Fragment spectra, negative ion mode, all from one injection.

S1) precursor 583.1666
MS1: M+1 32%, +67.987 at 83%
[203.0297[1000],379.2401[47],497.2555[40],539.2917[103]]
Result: Best ion formula, uncertain: C26H31O15-. Some main peaks are unassigned, so the spectrum may be mixed. Retention 49.6 min. Energy setting: 35.

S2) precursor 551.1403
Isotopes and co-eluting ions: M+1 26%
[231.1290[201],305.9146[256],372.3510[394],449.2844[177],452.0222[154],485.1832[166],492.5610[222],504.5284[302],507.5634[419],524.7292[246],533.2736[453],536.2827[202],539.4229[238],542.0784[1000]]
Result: Best ion formula, uncertain: C25H27O14-. Some main peaks are unassigned, so the spectrum may be mixed. Retention 49.9 min. Energy setting: 35.

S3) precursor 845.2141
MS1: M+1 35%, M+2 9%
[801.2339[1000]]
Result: Best ion formula, uncertain: C39H41O21-. Retention 51.5 min. Energy setting: 35.

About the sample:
Listed for the study as a whole: Petroselinum crispum, blank sample
Acquired on: LTQ-FT (Thermo Fisher Scientific)
This injection: organism: Petroselinum crispum; tissue: root; cultivar: Paramount; treatment: cultivation shelf grown
Dataset: LC-MS analysis of parsley
Repository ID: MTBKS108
